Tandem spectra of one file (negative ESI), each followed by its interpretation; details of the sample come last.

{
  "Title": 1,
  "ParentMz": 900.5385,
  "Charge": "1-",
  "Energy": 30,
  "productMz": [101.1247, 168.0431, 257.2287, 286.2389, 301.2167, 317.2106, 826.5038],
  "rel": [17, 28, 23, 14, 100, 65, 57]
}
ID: Likely the lipid PC 40:10;O (C48H76NO9P, [M+CH3COO]-). Observed at 4.6 min.
Fragment ions: m/z 826.5038 C47H73NO9P- (loss of C3H6O2) | m/z 301.2167 C20H29O2- | m/z 286.2389 C16H32NO3- | m/z 168.0431 C4H11NO4P-

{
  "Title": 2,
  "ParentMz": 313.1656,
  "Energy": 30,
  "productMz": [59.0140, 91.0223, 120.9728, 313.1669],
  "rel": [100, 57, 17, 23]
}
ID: Tentative composition C16H25O6-. A better scan would help confirm this. The spectrum may be mixed. Observed at 4.5 min.
Fragment ions: m/z 313.1669 C16H25O6- (precursor) | m/z 59.0140 C2H3O2-

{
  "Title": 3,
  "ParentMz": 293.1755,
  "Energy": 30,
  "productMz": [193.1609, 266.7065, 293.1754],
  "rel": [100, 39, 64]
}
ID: Composition C17H25O4-; not identified further. A better scan would help confirm this. The spectrum may be mixed. Observed at 4.5 min.

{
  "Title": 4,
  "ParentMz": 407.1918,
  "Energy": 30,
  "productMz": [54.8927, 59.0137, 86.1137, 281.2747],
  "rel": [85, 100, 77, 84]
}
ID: Tentative composition C18H31O10-. Some main peaks are unassigned, so the spectrum may be mixed. Observed at 4.5 min.

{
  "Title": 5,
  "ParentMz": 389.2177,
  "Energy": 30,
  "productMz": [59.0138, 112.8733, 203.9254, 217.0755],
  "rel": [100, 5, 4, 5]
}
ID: Tentative composition C19H33O8-. The spectrum may be mixed. Observed at 4.6 min.
Fragment ions: m/z 59.0138 C2H3O2-

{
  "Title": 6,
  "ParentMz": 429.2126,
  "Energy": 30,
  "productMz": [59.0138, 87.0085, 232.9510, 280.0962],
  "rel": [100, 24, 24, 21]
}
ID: Tentative composition C21H33O9-. The spectrum may be mixed. Observed at 4.6 min.
Fragment ions: m/z 280.0962 C14H16O6-• | m/z 87.0085 C3H3O3- | m/z 59.0138 C2H3O2-

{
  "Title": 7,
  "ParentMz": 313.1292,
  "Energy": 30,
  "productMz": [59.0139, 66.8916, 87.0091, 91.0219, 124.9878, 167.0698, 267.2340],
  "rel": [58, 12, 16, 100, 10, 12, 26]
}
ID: Tentative composition C15H21O7-. A better scan would help confirm this. The spectrum may be mixed. Observed at 4.6 min.

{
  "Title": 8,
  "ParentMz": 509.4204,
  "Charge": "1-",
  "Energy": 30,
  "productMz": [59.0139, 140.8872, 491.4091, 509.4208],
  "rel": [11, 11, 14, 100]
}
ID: Tentative composition C31H57O5-. The spectrum may be mixed. Observed at 4.5 min.

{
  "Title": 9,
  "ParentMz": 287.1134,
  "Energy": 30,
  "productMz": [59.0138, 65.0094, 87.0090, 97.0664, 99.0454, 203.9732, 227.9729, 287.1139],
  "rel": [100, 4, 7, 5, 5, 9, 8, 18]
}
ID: Tentative composition C13H19O7-. Observed at 4.6 min.
Fragment ions: m/z 287.1139 C13H19O7- (precursor) | m/z 99.0454 C5H7O2- | m/z 97.0664 C6H9O- | m/z 87.0090 C3H3O3- | m/z 59.0138 C2H3O2-

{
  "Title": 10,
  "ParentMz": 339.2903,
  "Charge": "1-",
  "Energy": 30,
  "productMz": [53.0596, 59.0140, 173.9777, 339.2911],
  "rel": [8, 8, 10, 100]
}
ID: Tentative composition C21H39O3-. A better scan would help confirm this. Observed at 4.6 min.

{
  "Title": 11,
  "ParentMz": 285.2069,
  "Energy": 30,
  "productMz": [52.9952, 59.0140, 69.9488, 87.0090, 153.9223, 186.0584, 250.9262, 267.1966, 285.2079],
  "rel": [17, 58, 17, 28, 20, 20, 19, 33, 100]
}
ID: Composition C16H29O4-; not identified further. A better scan would help confirm this. The spectrum may be mixed. Observed at 4.6 min.
Fragment ions: m/z 285.2079 C16H29O4- (precursor) | m/z 267.1966 C16H27O3- (loss of H2O) | m/z 87.0090 C3H3O3- | m/z 59.0140 C2H3O2-

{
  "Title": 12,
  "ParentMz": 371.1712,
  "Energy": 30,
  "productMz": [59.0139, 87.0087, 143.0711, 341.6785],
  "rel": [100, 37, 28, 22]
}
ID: Tentative composition C18H27O8-. The spectrum may be mixed. Observed at 4.5 min.
Fragment ions: m/z 143.0711 C7H11O3- | m/z 87.0087 C3H3O3- | m/z 59.0139 C2H3O2-

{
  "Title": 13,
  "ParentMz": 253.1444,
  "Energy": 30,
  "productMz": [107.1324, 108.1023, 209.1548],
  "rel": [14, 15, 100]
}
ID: Likely formula C14H22O4 ([M-H]-, ion C14H21O4-). The spectrum may be mixed. Observed at 4.6 min.
Fragment ions: m/z 209.1548 C13H21O2- (loss of CO2)
Chance of each structure for C14H22O4 [M-H]-: C=C1C(=O)OC(CCCCCCCC)C1C(=O)O (0.26) | 4-methyl-2-octyl-5-oxo-2H-furan-3-carboxylic acid, CCCCCCCCC1OC(=O)C(C)=C1C(=O)O (0.04) | none of these (0.70)

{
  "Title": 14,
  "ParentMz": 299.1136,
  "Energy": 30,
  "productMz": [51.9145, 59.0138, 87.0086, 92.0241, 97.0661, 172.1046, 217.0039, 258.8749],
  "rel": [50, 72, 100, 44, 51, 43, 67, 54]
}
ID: Tentative composition C14H19O7-. A better scan would help confirm this. The spectrum may be mixed. Observed at 4.6 min.

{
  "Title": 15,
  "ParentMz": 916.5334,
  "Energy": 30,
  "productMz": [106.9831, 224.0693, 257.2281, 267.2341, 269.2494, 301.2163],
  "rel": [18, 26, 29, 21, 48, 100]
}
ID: Tentative composition C48H80NNaO12P-. This ion alone may not settle the call. Observed at 4.5 min.

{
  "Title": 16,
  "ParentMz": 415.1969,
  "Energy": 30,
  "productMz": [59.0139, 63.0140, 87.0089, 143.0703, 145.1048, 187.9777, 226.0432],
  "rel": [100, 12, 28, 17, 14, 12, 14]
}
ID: Tentative composition C20H31O9-. The spectrum may be mixed. Observed at 4.6 min.
Fragment ions: m/z 87.0089 C3H3O3- | m/z 59.0139 C2H3O2-

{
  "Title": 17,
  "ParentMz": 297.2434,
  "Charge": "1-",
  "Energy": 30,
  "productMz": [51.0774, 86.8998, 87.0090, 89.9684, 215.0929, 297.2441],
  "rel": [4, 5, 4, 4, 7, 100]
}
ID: Composition C18H33O3-; not identified further. A better scan would help confirm this. Observed at 4.6 min.

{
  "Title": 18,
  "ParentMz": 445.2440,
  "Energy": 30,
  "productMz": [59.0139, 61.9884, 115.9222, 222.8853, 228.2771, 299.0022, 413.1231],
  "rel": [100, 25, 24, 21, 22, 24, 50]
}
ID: Tentative composition C22H37O9-. A better scan would help confirm this. Some main peaks are unassigned, so the spectrum may be mixed. The spectrum may be mixed. Observed at 4.6 min.

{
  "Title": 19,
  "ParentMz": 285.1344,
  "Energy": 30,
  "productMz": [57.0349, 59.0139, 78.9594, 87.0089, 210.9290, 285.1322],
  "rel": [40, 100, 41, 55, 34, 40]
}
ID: Tentative composition C14H21O6-. The spectrum may be mixed. Observed at 4.5 min.
Fragment ions: m/z 285.1322 C14H21O6- (precursor) | m/z 87.0089 C3H3O3- | m/z 59.0139 C2H3O2- | m/z 57.0349 C3H5O-

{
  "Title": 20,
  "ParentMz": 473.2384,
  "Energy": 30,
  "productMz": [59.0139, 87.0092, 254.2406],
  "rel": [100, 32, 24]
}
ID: Tentative composition C23H37O10-. This ion alone may not settle the call. The spectrum may be mixed. Observed at 4.6 min.
Fragment ions: m/z 87.0092 C3H3O3- | m/z 59.0139 C2H3O2-

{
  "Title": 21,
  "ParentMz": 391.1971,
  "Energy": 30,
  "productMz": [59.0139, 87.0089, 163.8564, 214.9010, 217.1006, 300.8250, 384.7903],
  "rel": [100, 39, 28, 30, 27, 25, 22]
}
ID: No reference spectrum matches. Formula: undetermined. The spectrum may be mixed. Observed at 4.6 min.

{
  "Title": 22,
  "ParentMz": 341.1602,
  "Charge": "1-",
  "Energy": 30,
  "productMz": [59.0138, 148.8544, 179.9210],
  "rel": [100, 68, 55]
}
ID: Tentative composition C17H25O7-. The spectrum may be mixed. Observed at 4.6 min.

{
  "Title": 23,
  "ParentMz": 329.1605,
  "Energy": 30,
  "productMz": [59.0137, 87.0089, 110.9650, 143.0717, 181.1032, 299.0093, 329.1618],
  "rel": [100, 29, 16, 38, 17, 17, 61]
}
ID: Composition C16H25O7-; not identified further. A better scan would help confirm this. The spectrum may be mixed. Observed at 4.6 min.
Fragment ions: m/z 329.1618 C16H25O7- (precursor) | m/z 181.1032 C14H13- | m/z 143.0717 C7H11O3- | m/z 87.0089 C3H3O3- | m/z 59.0137 C2H3O2-

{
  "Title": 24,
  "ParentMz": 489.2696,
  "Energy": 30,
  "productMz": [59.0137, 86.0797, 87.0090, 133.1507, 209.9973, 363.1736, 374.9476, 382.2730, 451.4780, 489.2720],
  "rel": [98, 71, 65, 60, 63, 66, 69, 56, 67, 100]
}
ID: Tentative composition C24H41O10-. A better scan would help confirm this. The spectrum may be mixed. Observed at 4.5 min.

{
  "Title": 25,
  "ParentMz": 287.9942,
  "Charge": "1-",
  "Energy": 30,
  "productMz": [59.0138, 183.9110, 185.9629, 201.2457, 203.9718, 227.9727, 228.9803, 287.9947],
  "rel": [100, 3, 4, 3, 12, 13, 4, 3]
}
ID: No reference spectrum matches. Tentative formulas, best first: C8H8N3O5P2-, score 0.62. Top candidate: [M-H]- of C8H9N3O5P2. Assuming C8H8N3O5P2-: peaks explained: 227.9727 C6H4N3O3P2-, 59.0138 C2H3O2-. Mass differences fit C2H4O2 to 227.9727. Observed at 4.6 min.

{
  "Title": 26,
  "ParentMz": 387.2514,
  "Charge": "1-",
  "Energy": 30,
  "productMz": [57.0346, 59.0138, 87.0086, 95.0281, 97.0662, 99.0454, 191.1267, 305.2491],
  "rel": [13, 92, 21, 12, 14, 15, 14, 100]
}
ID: Tentative composition C24H35O4-. The spectrum may be mixed. Observed at 4.6 min.
Fragment ions: m/z 305.2491 C20H33O2- (loss of C4H2O2) | m/z 99.0454 C5H7O2- | m/z 97.0662 C6H9O- | m/z 87.0086 C3H3O3- | m/z 59.0138 C2H3O2- | m/z 57.0346 C3H5O-

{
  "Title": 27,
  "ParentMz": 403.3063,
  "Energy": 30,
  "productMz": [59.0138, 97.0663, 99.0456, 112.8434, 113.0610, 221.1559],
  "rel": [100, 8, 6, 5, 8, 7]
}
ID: Tentative composition C22H43O6-. A better scan would help confirm this. The spectrum may be mixed. Observed at 4.6 min.
Fragment ions: m/z 113.0610 C6H9O2- | m/z 99.0456 C5H7O2- | m/z 97.0663 C6H9O- | m/z 59.0138 C2H3O2-

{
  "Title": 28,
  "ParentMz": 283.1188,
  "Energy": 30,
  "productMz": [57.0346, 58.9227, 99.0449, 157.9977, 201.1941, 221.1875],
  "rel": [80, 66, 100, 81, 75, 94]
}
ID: Tentative composition C14H19O6-. A better scan would help confirm this. The spectrum may be mixed. Observed at 4.6 min.

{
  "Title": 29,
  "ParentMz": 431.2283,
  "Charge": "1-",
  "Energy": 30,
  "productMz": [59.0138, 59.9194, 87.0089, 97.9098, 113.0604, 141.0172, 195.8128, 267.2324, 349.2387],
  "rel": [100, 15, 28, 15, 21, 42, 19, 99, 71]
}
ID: Composition C21H35O9-; not identified further. A better scan would help confirm this. The spectrum may be mixed. Observed at 4.6 min.
Fragment ions: m/z 267.2324 C17H31O2- | m/z 113.0604 C6H9O2- | m/z 87.0089 C3H3O3- | m/z 59.0138 C2H3O2-

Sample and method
Organism or sample type: Caenorhabditis elegans
Mass spectrometer: Thermo Orbitrap ID-X Tribrid
Preparation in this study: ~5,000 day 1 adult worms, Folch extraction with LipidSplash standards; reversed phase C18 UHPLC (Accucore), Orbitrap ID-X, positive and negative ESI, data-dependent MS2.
This injection: material: whole worms (day 1 adults); method: negative mode lipidomics, C18; medium: NGM plates with OP50, 51 mM NaCl; genotype: wild type; time: day 1 adult
Project: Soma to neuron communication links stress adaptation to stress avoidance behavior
